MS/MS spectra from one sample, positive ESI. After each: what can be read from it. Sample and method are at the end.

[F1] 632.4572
- DOMINANT, 50-100%: 191.128 [C9H19O4+],173.117 [C9H17O3+],133.086,117.091 [C6H13O2+],115.076 [C6H11O2+],75.045 [C3H7O2+]
- MAJOR, 20-50%: 249.170 [C12H25O5+],113.060 [C6H9O2+],99.081 [C6H11O+],97.065 [C6H9O+]
- MINOR, 5-20%: 615.433 [C30H63O12+ (loss of NH3)],365.254,307.211,231.159 [C12H23O4+],229.143 [C12H21O4+],175.133 [C9H19O3+],131.071 [C6H11O3+],91.040 [C3H7O3+]
-> Tentatively CC(O)COC(C)COC(C)COC(COCC(C)OCC(C)OC(C)CO)COCC(C)OCC(C)OC(C)CO or a related isomer (C30H62O12, [M+NH4]+). RT 7.6 min.

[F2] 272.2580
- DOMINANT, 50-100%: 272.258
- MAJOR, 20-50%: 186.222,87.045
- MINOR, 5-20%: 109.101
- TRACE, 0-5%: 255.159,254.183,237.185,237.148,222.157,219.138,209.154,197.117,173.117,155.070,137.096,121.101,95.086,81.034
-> Tentative formulas, best first: C16H34NO2+, score 0.69. If right, neutral C16H33NO2, [M+H]+. If C16H34NO2+: main product ions: 186.222 C12H28N+, 137.096 C9H13O+, 109.101 C8H13+, 95.086 C7H11+, 87.045 C4H7O2+, 81.034 C5H5O+. RT 7.9 min.

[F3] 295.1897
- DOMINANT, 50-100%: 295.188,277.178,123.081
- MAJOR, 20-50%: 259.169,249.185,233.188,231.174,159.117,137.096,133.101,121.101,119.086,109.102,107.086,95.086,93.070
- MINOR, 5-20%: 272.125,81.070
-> Neutral losses: 2 H2O to 259.169, CH2O2 to 249.185, CH2O2 + H2O to 231.174. Small ions: 159.117 C12H15+, 137.096 C9H13O+, 119.086 C9H11+, 109.102 C8H13+, 107.086 C8H11+, 95.086 C7H11+, 93.070 C7H9+, 81.070 C6H9+. RT 8.2 min.

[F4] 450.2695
- DOMINANT, 50-100%: 415.233 [C21H35O8+ (loss of H2O + NH3)],227.128 [C12H19O4+]
- MAJOR, 20-50%: 245.138 [C12H21O5+],189.112 [C9H17O4+],125.096 [C8H13O+],97.102 [C7H13+]
- MINOR, 5-20%: 397.223 [C21H33O7+ (loss of 2 H2O + NH3)],171.102 [C9H15O3+],135.080 [C9H11O+],107.086 [C8H11+],83.086 [C6H11+]
- TRACE, 0-5%: 153.091 [C9H13O2+],143.107,109.101,93.070,81.070,79.055
-> Best ion formula, uncertain: C21H40NO9+. RT 8.0 min.

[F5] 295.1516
- DOMINANT, 50-100%: 295.152 [C14H24NaO5+ precursor]
- MINOR, 5-20%: 277.143,259.169,259.133,249.148,237.110 [C11H18NaO4+ (loss of C3H6O)],231.138,189.127 [C13H17O+],169.047 [C6H10NaO4+],159.117 [C12H15+],133.101,123.081,121.101,119.086 [C9H11+],109.101 [C8H13+],109.065 [C7H9O+],107.086 [C8H11+],95.086 [C7H11+]
-> Best ion formula, uncertain: C14H24NaO5+. A better scan would help confirm this. RT 6.7 min.

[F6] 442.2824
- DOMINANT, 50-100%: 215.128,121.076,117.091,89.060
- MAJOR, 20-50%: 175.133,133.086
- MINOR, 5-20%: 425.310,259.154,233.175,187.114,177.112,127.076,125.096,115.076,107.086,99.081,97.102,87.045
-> Small ions: 127.076 C7H11O2+, 125.096 C8H13O+, 117.091 C6H13O2+, 115.076 C6H11O2+, 107.086 C8H11+, 99.081 C6H11O+, 97.102 C7H13+, 89.060 C4H9O2+, 87.045 C4H7O2+. RT 7.1 min.

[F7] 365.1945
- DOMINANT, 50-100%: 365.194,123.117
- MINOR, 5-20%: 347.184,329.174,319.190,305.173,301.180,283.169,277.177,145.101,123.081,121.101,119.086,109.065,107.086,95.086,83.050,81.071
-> Neutral losses: H2O to 347.184, 2 H2O to 329.174, CH2O2 to 319.190, CH2O2 + H2O to 301.180. Small ions: 145.101 C11H13+, 123.117 C9H15+, 119.086 C9H11+, 109.065 C7H9O+, 107.086 C8H11+, 95.086 C7H11+, 83.050 C5H7O+, 81.071 C6H9+. RT 7.4 min.

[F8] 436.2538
- DOMINANT, 50-100%: 401.219 [C20H33O8+ (loss of H2O + NH3)],227.127 [C12H19O4+],213.112 [C11H17O4+]
- MAJOR, 20-50%: 419.210,383.212,245.138 [C12H21O5+],231.122,189.112 [C9H17O4+],175.097 [C8H15O4+],125.096 [C8H13O+],111.081 [C7H11O+],97.102 [C7H13+],83.086 [C6H11+]
- MINOR, 5-20%: 355.190,171.102 [C9H15O3+],157.086 [C8H13O3+],107.086 [C8H11+],81.070 [C6H9+]
-> Best ion formula, uncertain: C20H38NO9+. RT 7.5 min.

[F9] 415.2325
- DOMINANT, 50-100%: 312.289,125.096 [C8H13O+],97.102 [C7H13+]
- MAJOR, 20-50%: 294.279,227.127 [C12H19O4+],189.112 [C9H17O4+],107.086 [C8H11+]
- MINOR, 5-20%: 171.102 [C9H15O3+],135.081 [C9H11O+],133.101,123.081,121.101,109.101 [C8H13+],95.086 [C7H11+],93.070 [C7H9+],83.086 [C6H11+],81.070 [C6H9+],79.055 [C6H7+]
-> Ion C21H35O8+, likely [M+H]+ of C21H34O8; structure open. RT 8.0 min.

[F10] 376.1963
- DOMINANT, 50-100%: 83.086 [C6H11+]
- MAJOR, 20-50%: 376.199 [C17H30NO8+ precursor],262.056 [C9H12NO8+],127.076 [C7H11O2+]
- MINOR, 5-20%: 211.024,193.013 [C9H5O5+],181.050 [C9H9O4+],145.086 [C7H13O3+],139.075 [C8H11O2+],129.091 [C7H13O2+],125.060 [C7H9O2+],121.101,111.081 [C7H11O+],109.101 [C8H13+],109.065 [C7H9O+],97.065 [C6H9O+],85.065 [C5H9O+],81.071 [C6H9+]
-> Best ion formula, uncertain: C17H30NO8+. The call may need more than this one scan. RT 7.5 min.

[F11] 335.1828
- DOMINANT, 50-100%: 335.183 [C17H28NaO5+ precursor]
- MINOR, 5-20%: 317.211,317.175,299.201,275.164,159.117 [C12H15+],147.117 [C11H15+],145.101 [C11H13+],133.101,123.081,121.101,119.086 [C9H11+],109.102 [C8H13+],107.086 [C8H11+],95.086 [C7H11+],93.070 [C7H9+],89.060,81.070 [C6H9+]
-> Ion formula C17H28NaO5+; adduct and structure open. Another ion of the same compound would help confirm this. RT 8.9 min.

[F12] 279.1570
- DOMINANT, 50-100%: 279.157 [C14H24NaO4+ precursor]
- MINOR, 5-20%: 261.148,243.138,233.153,219.138 [C14H19O2+ (loss of H5NaO2)],215.143,173.132 [C13H17+],159.117 [C12H15+],109.101 [C8H13+]
- TRACE, 0-5%: 175.112 [C12H15O+],145.101 [C11H13+],133.101,123.081,123.044 [C7H7O2+],121.101,119.086 [C9H11+],107.086 [C8H11+],95.086 [C7H11+]
-> Best ion formula, uncertain: C14H24NaO4+. A better scan would help confirm this. RT 6.7 min.

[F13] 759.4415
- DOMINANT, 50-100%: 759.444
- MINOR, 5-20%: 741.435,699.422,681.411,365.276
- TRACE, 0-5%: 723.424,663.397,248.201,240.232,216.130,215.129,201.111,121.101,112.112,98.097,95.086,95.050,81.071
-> Neutral losses: C2H4O2 to 699.422. Small ions: 112.112 C7H14N+, 95.086 C7H11+, 95.050 C6H7O+. RT 8.5 min.

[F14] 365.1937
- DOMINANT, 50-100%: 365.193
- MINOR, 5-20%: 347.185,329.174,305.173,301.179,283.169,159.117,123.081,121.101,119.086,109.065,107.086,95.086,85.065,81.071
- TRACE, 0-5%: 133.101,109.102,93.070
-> Neutral losses: H2O to 347.185, 2 H2O to 329.174, C2H4O2 to 305.173, CH2O2 + H2O to 301.179. Small ions: 159.117 C12H15+, 119.086 C9H11+, 109.102 C8H13+, 109.065 C7H9O+, 107.086 C8H11+, 95.086 C7H11+, 93.070 C7H9+, 85.065 C5H9O+. RT 8.0 min.

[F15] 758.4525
- DOMINANT, 50-100%: 215.128 [C11H19O4+],201.112 [C10H17O4+]
- MINOR, 5-20%: 303.180 [C15H27O6+],289.164 [C14H25O6+],259.154 [C13H23O5+],245.138 [C12H21O5+],197.117 [C11H17O3+],183.102 [C10H15O3+],125.096 [C8H13O+],97.102 [C7H13+],89.060 [C4H9O2+],83.086 [C6H11+]
- TRACE, 0-5%: 415.232,333.190,199.133 [C11H19O3+],133.086,111.081,99.044 [C5H7O2+]
-> Ion C35H68NO16+, likely [M+NH4]+ of C35H64O16; structure open. Likely class: Carboxylic acids and derivatives. RT 8.4 min.
Structure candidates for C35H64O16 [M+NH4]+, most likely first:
O=C(O)CCCCCCCC(=O)OCCOCCOCCOCCOCCOCCOCCOCCOCCOC(=O)CCCCCCC(=O)O (in silico) (0.15)
something else (0.85)

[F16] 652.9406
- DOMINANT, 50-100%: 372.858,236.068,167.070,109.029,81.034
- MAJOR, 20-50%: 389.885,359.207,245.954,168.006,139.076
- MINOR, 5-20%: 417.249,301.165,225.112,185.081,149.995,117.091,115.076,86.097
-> Small ions: 139.076 C8H11O2+, 117.091 C6H13O2+, 115.076 C6H11O2+, 109.029 C6H5O2+, 86.097 C5H12N+. RT 7.9 min.

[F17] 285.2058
- DOMINANT, 50-100%: 267.196 [C16H27O3+ (loss of H2O)],249.185 [C16H25O2+ (loss of 2 H2O)],240.232
- MAJOR, 20-50%: 203.179 [C15H23+ (loss of CH6O4)],147.117 [C11H15+],133.101,127.112 [C8H15O+],121.101,109.101 [C8H13+],95.086 [C7H11+],93.070 [C7H9+],85.065 [C5H9O+],83.086 [C6H11+],81.070 [C6H9+]
- MINOR, 5-20%: 221.190 [C15H25O+ (loss of CH2O2 + H2O)],135.117 [C10H15+],107.086 [C8H11+],97.102 [C7H13+]
-> Ion formula C16H29O4+; adduct and structure open. RT 9.0 min.

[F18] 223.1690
- DOMINANT, 50-100%: 149.023
- MAJOR, 20-50%: 223.169 [C14H23O2+ precursor],151.112 [C10H15O+ (loss of C4H8O)]
- MINOR, 5-20%: 205.159 [C14H21O+ (loss of H2O)],187.148 [C14H19+ (loss of 2 H2O)],177.055,165.127 [C11H17O+ (loss of C3H6O)],163.148 [C12H19+ (loss of C2H4O2)],163.112 [C11H15O+ (loss of C3H8O)],145.101 [C11H13+ (loss of C3H10O2)],135.117 [C10H15+ (loss of C4H8O2)],123.081,121.101,109.101 [C8H13+],107.086 [C8H11+],95.086 [C7H11+],93.070 [C7H9+],81.071 [C6H9+]
-> Ion formula C14H23O2+; adduct and structure open. RT 9.0 min.

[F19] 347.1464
- DOMINANT, 50-100%: 347.146 [C17H24NaO6+ precursor]
- MINOR, 5-20%: 329.211,329.174,301.180,283.169,241.180,193.084 [C9H14NaO3+],123.081,121.101,109.102 [C8H13+],107.086 [C8H11+],95.086 [C7H11+],81.070 [C6H9+]
- TRACE, 0-5%: 311.164,192.076,159.117 [C12H15+],145.101 [C11H13+],119.086 [C9H11+]
-> Best ion formula, uncertain: C17H24NaO6+. RT 8.8 min.

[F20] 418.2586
- DOMINANT, 50-100%: 418.260 [C24H36NO5+ precursor],135.081 [C9H11O+]
- MAJOR, 20-50%: 376.212 [C21H30NO5+ (loss of C3H6)],209.117 [C12H17O3+]
- MINOR, 5-20%: 251.164,173.096 [C12H13O+],171.116 [C13H15+],161.096 [C11H13O+],137.096 [C9H13O+],123.081,121.101,119.086 [C9H11+],109.102 [C8H13+],109.065 [C7H9O+],107.086 [C8H11+],99.045 [C5H7O2+],97.065 [C6H9O+],95.086 [C7H11+]
-> Best ion formula, uncertain: C24H36NO5+. The call may need more than this one scan. RT 7.4 min.

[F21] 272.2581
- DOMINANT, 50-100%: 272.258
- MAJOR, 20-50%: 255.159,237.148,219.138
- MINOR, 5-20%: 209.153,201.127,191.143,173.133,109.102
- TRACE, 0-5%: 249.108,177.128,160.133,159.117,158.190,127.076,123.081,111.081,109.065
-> Best ion formula, uncertain: C16H34NO2+. RT 6.9 min.

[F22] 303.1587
- DOMINANT, 50-100%: 303.159 [C18H23O4+ precursor],249.185
- MAJOR, 20-50%: 245.117 [C15H17O3+ (loss of C3H6O)],221.190,203.179 [C15H23+ (loss of C3O4)],203.107 [C13H15O2+],147.117 [C11H15+],133.101,121.101,119.086 [C9H11+],109.102 [C8H13+],107.086 [C8H11+],97.102 [C7H13+],95.086 [C7H11+],93.070 [C7H9+],83.086 [C6H11+],81.070 [C6H9+]
- MINOR, 5-20%: 135.117 [C10H15+]
-> Ion formula C18H23O4+; adduct and structure open. RT 8.8 min.

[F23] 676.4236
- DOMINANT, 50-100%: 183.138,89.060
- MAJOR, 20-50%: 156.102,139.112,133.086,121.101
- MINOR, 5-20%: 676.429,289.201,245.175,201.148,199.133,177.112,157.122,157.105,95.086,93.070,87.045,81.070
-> Small ions: 157.122 C9H17O2+, 156.102 C8H14NO2+, 139.112 C9H15O+, 95.086 C7H11+, 93.070 C7H9+, 89.060 C4H9O2+, 87.045 C4H7O2+, 81.070 C6H9+. RT 7.2 min.

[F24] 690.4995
- DOMINANT, 50-100%: 191.128 [C9H19O4+],173.117 [C9H17O3+],133.086,117.091 [C6H13O2+],115.076 [C6H11O2+],75.045 [C3H7O2+]
- MAJOR, 20-50%: 249.170 [C12H25O5+],113.060 [C6H9O2+],99.081 [C6H11O+],97.065 [C6H9O+]
- MINOR, 5-20%: 307.212 [C15H31O6+],231.159 [C12H23O4+],215.128 [C11H19O4+],183.138 [C11H19O2+],175.133 [C9H19O3+],156.101 [C8H14NO2+],91.039 [C3H7O3+],81.071 [C6H9+]
-> Ion C33H72NO13+, likely [M+NH4]+ of C33H68O13; structure open. RT 8.2 min.

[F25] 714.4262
- DOMINANT, 50-100%: 215.128 [C11H19O4+],201.112 [C10H17O4+]
- MINOR, 5-20%: 303.180 [C15H27O6+],289.164 [C14H25O6+],259.154 [C13H23O5+],245.138 [C12H21O5+],197.117 [C11H17O3+],183.102 [C10H15O3+],125.096 [C8H13O+],97.102 [C7H13+],83.086 [C6H11+]
- TRACE, 0-5%: 415.232,347.206,333.191,199.133,111.081,99.044 [C5H7O2+],89.060 [C4H9O2+]
-> Ion C33H64NO15+, likely [M+NH4]+ of C33H60O15; structure open. Likely class: Carboxylic acids and derivatives. RT 8.4 min.
Structure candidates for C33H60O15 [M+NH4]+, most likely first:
O=C(O)CCCCCCCC(=O)OCCOCCOCCOCCOCCOCCOCCOCCOC(=O)CCCCCCC(=O)O (in silico) (0.17)
something else (0.83)

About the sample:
Source given for the study: environmental samples
Acquired on: Q Exactive
Material: seawater extracted on PPL resin
Dose: 1 ng
Time: 20 h
Storage ph: 7
Setting: coastal seawater pier
Treatment: xenobiotic mix spike
Project: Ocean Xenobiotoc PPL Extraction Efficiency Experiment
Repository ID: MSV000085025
